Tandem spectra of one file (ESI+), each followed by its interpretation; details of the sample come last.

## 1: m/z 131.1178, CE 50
57.0699 9 C4H9+ loss of C2H6N2O
88.0756 15 C4H10NO+ loss of C2H5N
131.1178 100 precursor
Which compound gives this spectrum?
Ion C6H15N2O+, likely [M+H]+ of C6H14N2O; structure open. (p = 0.85). RT 1060 s.

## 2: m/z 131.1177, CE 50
44.0496 10 C2H6N+ loss of C4H9NO
50.0519 9
57.0699 10 C4H9+ loss of C2H6N2O
88.0759 25 C4H10NO+ loss of C2H5N
131.1178 100 precursor
What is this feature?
Ion C6H15N2O+, likely [M+H]+ of C6H14N2O; structure open. (p = 0.85). RT 1054 s.

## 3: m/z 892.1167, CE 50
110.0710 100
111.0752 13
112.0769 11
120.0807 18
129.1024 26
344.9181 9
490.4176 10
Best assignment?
Small ions: 129.1024 C6H13N2O+, 120.0807 C8H10N+, 110.0710 C5H8N3+. The spectrum may be mixed. RT 1053 s.

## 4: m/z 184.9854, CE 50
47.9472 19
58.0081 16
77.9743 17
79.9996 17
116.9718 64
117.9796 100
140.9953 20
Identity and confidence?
Reads as inorganic or metal-containing ion. (p = 0.80). RT 1059 s.

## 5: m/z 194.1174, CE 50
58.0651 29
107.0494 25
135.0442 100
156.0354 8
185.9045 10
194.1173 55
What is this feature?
Losses from the precursor: C3H9N to 135.0442. Small ions: 107.0494 C7H7O+, 58.0651 C3H8N+. RT 1056 s.

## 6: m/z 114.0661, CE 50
43.0179 7 C2H3O+ loss of C2H5N3
44.0494 100 C2H6N+ loss of C2H2N2O
58.0652 8 C3H8N+ loss of CN2O
68.0495 5
70.0651 8
72.0807 29
86.0602 7
86.0712 8 C3H8N3+ loss of CO
97.0839 7
114.0664 95 precursor
Best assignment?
Likely Creatinine, CN1CC(=O)NC1=N (C4H7N3O, [M+H]+). (p = 0.87). RT 1057 s.
Ranked candidates for C4H7N3O [M+H]+: Creatinine, CN1CC(=O)NC1=N: 0.87; none of these: 0.13

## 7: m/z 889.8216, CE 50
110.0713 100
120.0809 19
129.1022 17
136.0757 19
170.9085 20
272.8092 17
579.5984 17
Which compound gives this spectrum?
Small ions: 136.0757 C8H10NO+, 129.1022 C6H13N2O+, 120.0809 C8H10N+, 110.0713 C5H8N3+. The spectrum may be mixed. RT 1053 s.

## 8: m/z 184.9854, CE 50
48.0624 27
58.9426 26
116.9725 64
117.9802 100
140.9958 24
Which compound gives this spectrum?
Reads as inorganic or metal-containing ion. (p = 0.65). RT 1055 s.

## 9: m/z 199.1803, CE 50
68.9223 19
74.0964 100 C4H12N+
108.0594 22
147.9057 20
Which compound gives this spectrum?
Best ion formula, uncertain: C11H23N2O+. (p = 0.52). RT 1060 s.

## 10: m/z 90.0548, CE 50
44.0494 100 C2H6N+ loss of CH2O2
72.0809 41
82.1032 8
Identity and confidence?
Ion C3H8NO2+, likely [M+H]+ of C3H7NO2; structure open. (p = 0.83). RT 1058 s.
Ranked candidates for C3H7NO2 [M+H]+: beta-Alanine, NCCC(=O)O: 0.14; Sarcosine, CNCC(=O)O: 0.04; Alanine, CC(N)C(=O)O: 0.04; none of these: 0.78

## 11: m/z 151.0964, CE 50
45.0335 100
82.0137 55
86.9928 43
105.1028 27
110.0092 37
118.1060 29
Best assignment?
Tentatively Triethylene glycol, OCCOCCOCCO (C6H14O4, [M+H]+). Much of the strong signal is not assigned to this ion. The spectrum may be mixed. RT 1058 s.

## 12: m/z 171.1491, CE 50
43.9924 25
46.0652 100 C2H8N+
72.0444 95 C3H6NO+ loss of C6H13N
81.9194 23
83.0857 31 C6H11+ from *C1CCCCC1
89.0711 67 C3H9N2O+ loss of C6H10
161.9337 22
171.1492 73 precursor
Best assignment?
Likely 3-Cyclohexyl-1,1-dimethylurea, CN(C)C(=O)NC1CCCCC1 (C9H18N2O, [M+H]+). Class: Organic carbonic acids and derivatives. (p = 0.89). RT 1057 s.
Ranked candidates for C9H18N2O [M+H]+: 3-Cyclohexyl-1,1-dimethylurea, CN(C)C(=O)NC1CCCCC1: 0.89; none of these: 0.11

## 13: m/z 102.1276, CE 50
46.0650 9 C2H8N+ loss of C4H8
58.0650 7 C3H8N+ loss of C3H8
72.0803 2 C4H10N+ loss of C2H6
74.0963 13 C4H12N+ loss of C2H4
102.1276 100 precursor
What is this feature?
Likely Triethylamine, CCN(CC)CC (C6H15N, [M+H]+). (p = 0.71). RT 1059 s.
Ranked candidates for C6H15N [M+H]+: Triethylamine, CCN(CC)CC: 0.71; none of these: 0.29

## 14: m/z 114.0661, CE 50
43.0178 10 C2H3O+ loss of C2H5N3
44.0494 98 C2H6N+ loss of C2H2N2O
58.0652 11 C3H8N+ loss of CN2O
61.0634 6
71.9081 5
72.0807 34
86.0601 9
86.0713 10 C3H8N3+ loss of CO
114.0663 100 precursor
What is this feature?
Likely Creatinine, CN1CC(=O)NC1=N (C4H7N3O, [M+H]+). (p = 0.87). RT 1053 s.
Ranked candidates for C4H7N3O [M+H]+: Creatinine, CN1CC(=O)NC1=N: 0.87; none of these: 0.13

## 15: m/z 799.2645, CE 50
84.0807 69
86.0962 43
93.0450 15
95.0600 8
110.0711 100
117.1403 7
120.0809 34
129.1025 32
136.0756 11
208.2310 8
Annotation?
Small ions: 136.0756 C8H10NO+, 129.1025 C6H13N2O+, 120.0809 C8H10N+, 110.0711 C5H8N3+, 95.0600 C5H7N2+, 93.0450 C5H5N2+, 86.0962 C5H12N+, 84.0807 C5H10N+. The spectrum may be mixed. RT 1052 s.

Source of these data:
Organism or sample type: Homo sapiens (uninfected)
Mass spectrometer: Thermo Orbitrap Exploris 240
Treatment: vehicle (DMSO)
Time: 8 h
Material: red blood cells
Health: uninfected
Sample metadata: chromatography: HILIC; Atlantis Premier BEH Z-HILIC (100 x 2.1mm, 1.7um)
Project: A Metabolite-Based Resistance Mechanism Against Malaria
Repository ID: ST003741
